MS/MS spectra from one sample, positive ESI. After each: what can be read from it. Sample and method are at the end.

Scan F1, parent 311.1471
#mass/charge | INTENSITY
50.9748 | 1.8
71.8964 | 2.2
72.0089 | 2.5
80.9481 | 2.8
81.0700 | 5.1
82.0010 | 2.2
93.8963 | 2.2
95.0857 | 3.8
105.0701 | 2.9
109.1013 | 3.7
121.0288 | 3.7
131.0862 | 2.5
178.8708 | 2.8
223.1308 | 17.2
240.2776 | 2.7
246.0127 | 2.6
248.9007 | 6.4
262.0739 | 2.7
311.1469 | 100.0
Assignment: Ion formula probably C14H24NaO6+. (p = 0.61). Observed at 3.7 min.
Annotated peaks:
- 81.0700 C6H9+
- 95.0857 C7H11+
- 105.0701 C8H9+
- 109.1013 C8H13+
- 121.0288 C7H5O2+ (C7H19NaO4 lost)
- 131.0862 C10H11+ (C4H13NaO6 lost)
- 223.1308 C11H20NaO3+ (C3H4O3 lost)
- 311.1469 C14H24NaO6+ (precursor)

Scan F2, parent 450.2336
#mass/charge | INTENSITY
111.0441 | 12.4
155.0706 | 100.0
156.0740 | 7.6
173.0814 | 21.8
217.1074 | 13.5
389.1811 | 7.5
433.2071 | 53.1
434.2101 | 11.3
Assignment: [M+NH4]+ of C20H32O10, probably 1,4,7,14,17,20-hexaoxacyclohexacosane-8,13,21,26-tetrone, O=C1CCCCC(=O)OCCOCCOC(=O)CCCCC(=O)OCCOCCO1. Likely class: Carboxylic acids and derivatives. (p = 0.73). Observed at 3.7 min.
Annotated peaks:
- 111.0441 C6H7O2+
- 155.0706 C8H11O3+
- 173.0814 C8H13O4+
- 217.1074 C10H17O5+
- 389.1811 C18H29O9+ (C2H7NO lost)
- 433.2071 C20H33O10+ (NH3 lost)
Ranked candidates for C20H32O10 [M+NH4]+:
- 73% 1,4,7,14,17,20-hexaoxacyclohexacosane-8,13,21,26-tetrone, O=C1CCCCC(=O)OCCOCCOC(=O)CCCCC(=O)OCCOCCO1
- 27% not listed

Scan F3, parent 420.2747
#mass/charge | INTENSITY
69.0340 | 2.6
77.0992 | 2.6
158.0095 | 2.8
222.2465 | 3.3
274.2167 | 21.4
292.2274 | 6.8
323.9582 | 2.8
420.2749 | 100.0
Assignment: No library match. Ranked ion formulas (unconfirmed): C24H38NO5+, score 0.58. Under C24H38NO5+: main product ions: 292.2274 C18H30NO2+, 274.2167 C18H28NO+, 158.0095 C5H4NO5+, 69.0340 C4H5O+. Mass differences fit C6H10O4 to 274.2167. Observed at 3.7 min.

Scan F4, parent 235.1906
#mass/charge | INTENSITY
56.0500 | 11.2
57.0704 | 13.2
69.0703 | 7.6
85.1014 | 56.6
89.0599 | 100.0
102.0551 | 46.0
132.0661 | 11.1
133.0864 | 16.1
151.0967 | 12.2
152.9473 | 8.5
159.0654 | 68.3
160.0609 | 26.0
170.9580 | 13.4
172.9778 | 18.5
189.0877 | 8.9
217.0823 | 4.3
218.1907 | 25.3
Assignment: Likely formula C12H26O4 ([M+H]+, ion C12H27O4+). Observed at 3.8 min.

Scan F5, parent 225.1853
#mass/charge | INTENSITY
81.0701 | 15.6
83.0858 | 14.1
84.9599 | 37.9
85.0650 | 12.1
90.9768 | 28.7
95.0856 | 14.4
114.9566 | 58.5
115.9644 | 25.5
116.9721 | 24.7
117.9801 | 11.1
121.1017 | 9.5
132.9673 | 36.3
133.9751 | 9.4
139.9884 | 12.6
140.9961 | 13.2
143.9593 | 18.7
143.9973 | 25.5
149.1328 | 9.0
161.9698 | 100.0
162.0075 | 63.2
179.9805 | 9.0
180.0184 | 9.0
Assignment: Ion formula probably C14H25O2+. This spectrum alone may not be enough to confirm it. Much of the strong signal is not assigned to this ion. Observed at 3.8 min.

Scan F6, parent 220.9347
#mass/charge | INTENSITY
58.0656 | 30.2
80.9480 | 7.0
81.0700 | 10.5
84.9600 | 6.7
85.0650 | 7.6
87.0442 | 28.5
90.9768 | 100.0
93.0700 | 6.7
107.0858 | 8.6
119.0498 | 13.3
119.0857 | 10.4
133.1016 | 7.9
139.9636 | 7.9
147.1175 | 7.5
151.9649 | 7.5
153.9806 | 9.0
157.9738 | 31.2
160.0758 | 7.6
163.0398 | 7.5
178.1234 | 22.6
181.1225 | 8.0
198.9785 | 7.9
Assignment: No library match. No confident formula. Observed at 3.9 min.

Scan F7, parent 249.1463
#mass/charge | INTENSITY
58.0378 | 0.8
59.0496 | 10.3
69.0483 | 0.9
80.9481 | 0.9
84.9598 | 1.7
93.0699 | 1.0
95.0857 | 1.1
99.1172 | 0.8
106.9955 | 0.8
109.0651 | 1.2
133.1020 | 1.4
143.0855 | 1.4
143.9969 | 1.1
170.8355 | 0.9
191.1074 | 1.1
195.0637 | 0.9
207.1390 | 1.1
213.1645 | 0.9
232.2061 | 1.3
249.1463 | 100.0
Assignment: Likely formula C13H22O3 ([M+Na]+, ion C13H22NaO3+). This ion alone may not settle the call. (p = 0.82). Observed at 4.0 min.
Annotated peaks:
- 59.0496 C3H7O+ (C10H15NaO2 lost)
- 93.0699 C7H9+ (C6H13NaO3 lost)
- 95.0857 C7H11+ (C6H11NaO3 lost)
- 99.1172 C7H15+ (C6H7NaO3 lost)
- 109.0651 C7H9O+ (C6H13NaO2 lost)
- 133.1020 C10H13+ (C3H9NaO3 lost)
- 143.0855 C11H11+ (C2H11NaO3 lost)
- 207.1390 C13H19O2+ (H3NaO lost)
- 249.1463 C13H22NaO3+ (precursor)

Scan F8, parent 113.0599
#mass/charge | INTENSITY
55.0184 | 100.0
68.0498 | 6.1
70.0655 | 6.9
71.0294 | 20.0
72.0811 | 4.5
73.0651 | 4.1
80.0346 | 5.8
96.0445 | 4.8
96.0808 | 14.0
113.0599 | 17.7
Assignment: Ion formula probably C6H9O2+. (p = 0.90). Observed at 4.1 min.
Annotated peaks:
- 55.0184 C3H3O+ (C3H6O lost)
- 113.0599 C6H9O2+ (precursor)

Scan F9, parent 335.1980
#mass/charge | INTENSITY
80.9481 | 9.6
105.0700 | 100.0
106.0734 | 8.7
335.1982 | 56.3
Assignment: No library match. Ranked ion formulas (unconfirmed): C18H27N2O4+, score 0.08. By mass alone: 105.0700 C8H9+. Observed at 4.1 min.

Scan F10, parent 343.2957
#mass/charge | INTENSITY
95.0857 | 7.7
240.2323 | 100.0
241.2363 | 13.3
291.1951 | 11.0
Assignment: Composition C19H39N2O3+; not identified further. Likely class: Carboxylic acids and derivatives. (p = 1.00). Observed at 4.2 min.
Annotated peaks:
- 95.0857 C7H11+
- 240.2323 C15H30NO+ (C4H9NO2 lost)
Ranked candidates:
- 30% Lauramidopropyl betaine, CCCCCCCCCCCC(=O)NCCC[N+](C)(C)CC(=O)[O-] as [M+H]+
- 5% acetyloxy-[3-(dodecanoylamino)propyl]-dimethylazanium, CCCCCCCCCCCC(=O)NCCC[N+](C)(C)OC(C)=O as [M]+
- 65% not listed

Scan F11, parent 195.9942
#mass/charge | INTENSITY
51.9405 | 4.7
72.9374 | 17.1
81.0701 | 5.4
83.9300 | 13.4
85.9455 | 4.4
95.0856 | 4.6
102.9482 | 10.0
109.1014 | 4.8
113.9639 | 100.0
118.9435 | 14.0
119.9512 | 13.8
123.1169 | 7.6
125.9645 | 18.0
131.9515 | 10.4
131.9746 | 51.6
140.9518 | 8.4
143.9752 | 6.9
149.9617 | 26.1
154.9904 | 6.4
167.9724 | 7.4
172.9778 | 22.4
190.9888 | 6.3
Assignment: Likely inorganic or metal-containing ion. (p = 0.80). Observed at 4.4 min.

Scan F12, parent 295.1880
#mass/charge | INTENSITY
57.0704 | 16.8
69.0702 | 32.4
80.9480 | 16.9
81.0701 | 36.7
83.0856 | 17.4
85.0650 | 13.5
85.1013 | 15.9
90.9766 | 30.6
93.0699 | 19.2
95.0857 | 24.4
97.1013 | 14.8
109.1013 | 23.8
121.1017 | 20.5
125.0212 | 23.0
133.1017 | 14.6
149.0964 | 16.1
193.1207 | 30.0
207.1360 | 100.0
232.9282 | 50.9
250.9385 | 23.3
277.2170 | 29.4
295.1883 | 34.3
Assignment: Likely formula C15H28O4 ([M+Na]+, ion C15H28NaO4+). (p = 0.74). Observed at 4.5 min.
Annotated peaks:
- 57.0704 C4H9+
- 69.0702 C5H9+
- 81.0701 C6H9+
- 83.0856 C6H11+
- 85.0650 C5H9O+
- 85.1013 C6H13+
- 93.0699 C7H9+
- 95.0857 C7H11+
- 97.1013 C7H13+ (C8H15NaO4 lost)
- 109.1013 C8H13+ (C7H15NaO4 lost)
- 121.1017 C9H13+ (C6H15NaO4 lost)
- 125.0212 C4H6NaO3+ (C11H22O lost)
- 133.1017 C10H13+ (C5H15NaO4 lost)
- 149.0964 C10H13O+ (C5H15NaO3 lost)
- 193.1207 C10H18NaO2+ (C5H10O2 lost)
- 207.1360 C11H20NaO2+ (C4H8O2 lost)
- 295.1883 C15H28NaO4+ (precursor)

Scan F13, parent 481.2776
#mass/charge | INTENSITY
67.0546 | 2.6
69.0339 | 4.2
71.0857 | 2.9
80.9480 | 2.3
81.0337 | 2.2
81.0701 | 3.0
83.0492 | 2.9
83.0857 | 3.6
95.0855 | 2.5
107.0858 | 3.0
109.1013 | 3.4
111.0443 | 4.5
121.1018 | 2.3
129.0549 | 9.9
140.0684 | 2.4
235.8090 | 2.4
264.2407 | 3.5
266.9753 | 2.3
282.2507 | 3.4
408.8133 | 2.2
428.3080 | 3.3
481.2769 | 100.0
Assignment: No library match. No confident formula. By mass alone: 129.0549 C6H9O3+, 121.1018 C9H13+, 111.0443 C6H7O2+, 109.1013 C8H13+, 107.0858 C8H11+, 95.0855 C7H11+, 83.0857 C6H11+, 83.0492 C5H7O+, 81.0701 C6H9+, 81.0337 C5H5O+, 71.0857 C5H11+, 69.0339 C4H5O+, 67.0546 C5H7+. Observed at 4.7 min.

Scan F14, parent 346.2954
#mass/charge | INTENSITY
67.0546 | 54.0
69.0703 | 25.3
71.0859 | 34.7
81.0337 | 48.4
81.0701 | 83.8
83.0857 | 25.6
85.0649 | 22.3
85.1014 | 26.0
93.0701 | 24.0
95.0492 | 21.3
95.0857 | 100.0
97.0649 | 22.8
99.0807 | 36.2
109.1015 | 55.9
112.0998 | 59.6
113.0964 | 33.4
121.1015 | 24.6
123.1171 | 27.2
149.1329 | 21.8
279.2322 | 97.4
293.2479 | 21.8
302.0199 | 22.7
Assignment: Likely formula C19H36O4 ([M+NH4]+, ion C19H40NO4+). (p = 0.76). Observed at 5.2 min.
Annotated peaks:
- 67.0546 C5H7+
- 69.0703 C5H9+
- 71.0859 C5H11+
- 81.0337 C5H5O+
- 81.0701 C6H9+
- 83.0857 C6H11+
- 85.0649 C5H9O+
- 85.1014 C6H13+
- 93.0701 C7H9+
- 95.0492 C6H7O+
- 95.0857 C7H11+
- 97.0649 C6H9O+
- 99.0807 C6H11O+
- 109.1015 C8H13+
- 113.0964 C7H13O+
- 121.1015 C9H13+
- 123.1171 C9H15+
- 149.1329 C11H17+ (C8H23NO4 lost)
- 279.2322 C18H31O2+ (CH9NO2 lost)
- 293.2479 C19H33O2+ (2 H2O + NH3 lost)

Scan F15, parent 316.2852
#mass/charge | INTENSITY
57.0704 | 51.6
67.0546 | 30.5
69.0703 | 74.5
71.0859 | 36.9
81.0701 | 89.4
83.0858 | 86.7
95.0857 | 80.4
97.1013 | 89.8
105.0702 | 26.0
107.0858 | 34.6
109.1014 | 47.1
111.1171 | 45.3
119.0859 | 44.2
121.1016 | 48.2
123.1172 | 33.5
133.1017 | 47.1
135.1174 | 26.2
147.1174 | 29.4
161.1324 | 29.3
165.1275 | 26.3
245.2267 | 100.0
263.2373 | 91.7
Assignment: Likely formula C18H34O3 ([M+NH4]+, ion C18H38NO3+). (p = 0.78). Observed at 5.3 min.
Annotated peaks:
- 57.0704 C4H9+
- 67.0546 C5H7+
- 69.0703 C5H9+
- 71.0859 C5H11+
- 81.0701 C6H9+
- 83.0858 C6H11+
- 95.0857 C7H11+
- 97.1013 C7H13+
- 105.0702 C8H9+
- 107.0858 C8H11+
- 109.1014 C8H13+
- 111.1171 C8H15+
- 119.0859 C9H11+ (C9H27NO3 lost)
- 121.1016 C9H13+ (C9H25NO3 lost)
- 123.1172 C9H15+ (C9H23NO3 lost)
- 133.1017 C10H13+ (C8H25NO3 lost)
- 135.1174 C10H15+ (C8H23NO3 lost)
- 147.1174 C11H15+ (C7H23NO3 lost)
- 161.1324 C12H17+ (C6H21NO3 lost)
- 165.1275 C11H17O+ (C7H21NO2 lost)
- 245.2267 C18H29+ (H9NO3 lost)
- 263.2373 C18H31O+ (2 H2O + NH3 lost)
Ranked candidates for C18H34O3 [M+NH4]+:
- 30% FA 18:1+1O, CCCCCCCCC1OC1CCCCCCCC(=O)O
- 9% 10-Oxooctadecanoic acid, CCCCCCCCC(=O)CCCCCCCCC(=O)O
- 61% not listed

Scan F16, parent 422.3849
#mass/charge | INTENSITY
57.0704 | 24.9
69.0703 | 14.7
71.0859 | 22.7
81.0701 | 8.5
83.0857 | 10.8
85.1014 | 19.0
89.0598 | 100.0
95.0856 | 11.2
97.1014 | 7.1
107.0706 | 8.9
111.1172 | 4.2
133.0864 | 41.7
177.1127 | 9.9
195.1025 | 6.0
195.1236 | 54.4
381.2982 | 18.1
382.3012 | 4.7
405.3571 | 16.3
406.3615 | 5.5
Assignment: Tentatively 2-[2-[2-(2-pentadecoxyethoxy)ethoxy]ethoxy]ethanol, CCCCCCCCCCCCCCCOCCOCCOCCOCCO or a related isomer (C23H48O5, [M+NH4]+). Likely class: Organooxygen compounds. (p = 0.68). Observed at 5.8 min.
Annotated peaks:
- 57.0704 C4H9+
- 69.0703 C5H9+
- 71.0859 C5H11+
- 81.0701 C6H9+
- 83.0857 C6H11+
- 85.1014 C6H13+
- 95.0856 C7H11+
- 97.1014 C7H13+
- 107.0706 C4H11O3+
- 111.1172 C8H15+
- 195.1236 C8H19O5+
- 405.3571 C23H49O5+ (NH3 lost)
Ranked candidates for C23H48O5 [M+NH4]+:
- 68% 2-[2-[2-(2-pentadecoxyethoxy)ethoxy]ethoxy]ethanol, CCCCCCCCCCCCCCCOCCOCCOCCOCCO
- 32% not listed

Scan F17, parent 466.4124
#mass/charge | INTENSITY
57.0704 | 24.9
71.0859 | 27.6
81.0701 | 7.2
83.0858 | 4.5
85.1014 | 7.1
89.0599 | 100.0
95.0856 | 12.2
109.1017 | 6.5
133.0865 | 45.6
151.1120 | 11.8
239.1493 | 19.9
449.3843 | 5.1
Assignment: Tentatively CCCCCCCCCCCCCCCOCCOCCOCCOCCOCCO or a related isomer (C25H52O6, [M+NH4]+). Likely class: Organooxygen compounds. (p = 0.55). Observed at 5.8 min.
Annotated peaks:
- 57.0704 C4H9+
- 71.0859 C5H11+
- 81.0701 C6H9+
- 83.0858 C6H11+
- 85.1014 C6H13+
- 95.0856 C7H11+
- 109.1017 C8H13+
- 151.1120 C10H15O+
- 239.1493 C10H23O6+
- 449.3843 C25H53O6+ (NH3 lost)
Ranked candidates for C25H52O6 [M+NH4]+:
- 55% CCCCCCCCCCCCCCCOCCOCCOCCOCCOCCO
- 45% not listed

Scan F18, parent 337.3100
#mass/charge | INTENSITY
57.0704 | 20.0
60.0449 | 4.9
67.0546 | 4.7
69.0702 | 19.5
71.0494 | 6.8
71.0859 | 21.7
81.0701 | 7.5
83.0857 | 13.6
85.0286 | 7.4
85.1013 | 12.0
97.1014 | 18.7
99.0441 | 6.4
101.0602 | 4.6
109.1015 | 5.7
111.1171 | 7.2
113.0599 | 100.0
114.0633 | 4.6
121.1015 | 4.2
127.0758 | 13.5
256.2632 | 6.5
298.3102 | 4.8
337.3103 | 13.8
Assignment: Likely formula C22H40O2 ([M+H]+, ion C22H41O2+). (p = 0.74). Observed at 6.1 min.
Annotated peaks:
- 57.0704 C4H9+
- 67.0546 C5H7+
- 69.0702 C5H9+
- 71.0494 C4H7O+
- 71.0859 C5H11+
- 81.0701 C6H9+
- 83.0857 C6H11+
- 85.0286 C4H5O2+
- 85.1013 C6H13+
- 97.1014 C7H13+
- 99.0441 C5H7O2+
- 101.0602 C5H9O2+
- 109.1015 C8H13+
- 111.1171 C8H15+
- 113.0599 C6H9O2+
- 121.1015 C9H13+
- 127.0758 C7H11O2+
- 337.3103 C22H41O2+ (precursor)

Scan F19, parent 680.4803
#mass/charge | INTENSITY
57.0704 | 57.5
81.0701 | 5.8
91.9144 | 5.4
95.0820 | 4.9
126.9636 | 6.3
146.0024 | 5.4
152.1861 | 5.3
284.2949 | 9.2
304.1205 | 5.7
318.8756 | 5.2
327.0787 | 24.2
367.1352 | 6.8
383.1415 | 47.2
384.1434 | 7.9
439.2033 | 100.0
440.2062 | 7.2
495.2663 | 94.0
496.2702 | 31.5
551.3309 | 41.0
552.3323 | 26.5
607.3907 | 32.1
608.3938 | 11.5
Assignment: Likely formula C42H63O4P ([M+NH4]+, ion C42H67NO4P+). Likely class: Organic phosphoric acids and derivatives. (p = 0.94). Observed at 7.6 min.
Annotated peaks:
- 57.0704 C4H9+
- 81.0701 C6H9+
- 284.2949 C18H38NO+
- 327.0787 C18H16O4P+
- 383.1415 C22H24O4P+
- 439.2033 C26H32O4P+
- 495.2663 C30H40O4P+ (C12H27N lost)
- 551.3309 C34H48O4P+ (C8H19N lost)
- 607.3907 C38H56O4P+ (C4H11N lost)
Ranked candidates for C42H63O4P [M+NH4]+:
- 30% Tris(2,4-di-tert-butylphenyl)phosphate, CC(C)(C)c1ccc(OP(=O)(Oc2ccc(C(C)(C)C)cc2C(C)(C)C)Oc2ccc(C(C)(C)C)cc2C(C)(C)C)c(C(C)(C)C)c1
- 6% tris(3,5-ditert-butylphenyl) phosphate, CC(C)(C)c1cc(OP(=O)(Oc2cc(C(C)(C)C)cc(C(C)(C)C)c2)Oc2cc(C(C)(C)C)cc(C(C)(C)C)c2)cc(C(C)(C)C)c1
- 64% not listed

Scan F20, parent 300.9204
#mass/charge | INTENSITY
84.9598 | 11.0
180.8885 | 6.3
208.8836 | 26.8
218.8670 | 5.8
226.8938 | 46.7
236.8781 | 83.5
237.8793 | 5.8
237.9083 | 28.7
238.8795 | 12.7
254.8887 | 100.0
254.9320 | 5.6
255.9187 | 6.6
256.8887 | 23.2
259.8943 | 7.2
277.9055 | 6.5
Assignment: Likely inorganic or metal-containing ion. (p = 0.80). Observed at 7.9 min.

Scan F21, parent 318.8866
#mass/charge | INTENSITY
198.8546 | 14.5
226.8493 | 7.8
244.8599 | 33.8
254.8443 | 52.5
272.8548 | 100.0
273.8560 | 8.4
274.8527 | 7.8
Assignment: Likely inorganic or metal-containing ion. (p = 0.80). Observed at 7.9 min.

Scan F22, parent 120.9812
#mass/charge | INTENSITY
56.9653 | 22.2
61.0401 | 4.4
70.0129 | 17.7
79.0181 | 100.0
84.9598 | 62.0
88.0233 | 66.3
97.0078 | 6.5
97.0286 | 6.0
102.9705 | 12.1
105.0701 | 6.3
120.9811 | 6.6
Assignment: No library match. No confident formula. Mass differences fit H2O to 102.9705, 2 H2O to 84.9598, CH2O2 + H2O to 56.9653. Observed at 8.5 min.

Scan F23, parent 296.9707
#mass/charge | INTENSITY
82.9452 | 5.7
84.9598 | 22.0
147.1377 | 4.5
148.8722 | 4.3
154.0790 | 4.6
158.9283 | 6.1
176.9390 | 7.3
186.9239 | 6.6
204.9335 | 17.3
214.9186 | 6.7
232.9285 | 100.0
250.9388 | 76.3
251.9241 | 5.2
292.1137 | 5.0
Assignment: Likely inorganic or metal-containing ion. (p = 0.80). Observed at 8.9 min.

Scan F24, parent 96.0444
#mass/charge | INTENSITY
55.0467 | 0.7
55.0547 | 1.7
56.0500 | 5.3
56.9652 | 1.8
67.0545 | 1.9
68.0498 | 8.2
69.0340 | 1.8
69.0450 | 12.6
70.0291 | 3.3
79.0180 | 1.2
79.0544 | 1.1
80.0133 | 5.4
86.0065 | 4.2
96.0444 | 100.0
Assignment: Likely formula C5H5NO ([M+H]+, ion C5H6NO+). (p = 0.80). Observed at 9.0 min.
Annotated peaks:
- 68.0498 C4H6N+ (CO lost)
- 69.0340 C4H5O+ (HCN lost)
- 70.0291 C3H4NO+ (C2H2 lost)
- 79.0180 C5H3O+ (NH3 lost)
- 80.0133 C4H2NO+ (CH4 lost)
- 96.0444 C5H6NO+ (precursor)
Ranked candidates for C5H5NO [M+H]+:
- 36% 4-Pyridinol, O=c1cc[nH]cc1
- 6% 3-hydroxypyridine, Oc1cccnc1
- 4% pyran-4-imine, N=c1ccocc1
- 54% not listed

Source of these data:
Organism: Mus musculus
MS platform: Q Exactive
Study design: Plasma from mice raised for 10 weeks under normal oxygen, intermittent hypoxia or intermittent hypercapnia, as a model of obstructive sleep apnea.
Material: blood plasma
Time: 10 weeks
Study: 2018 Mouse intermittent hypoxia (IH) - Blood plasma
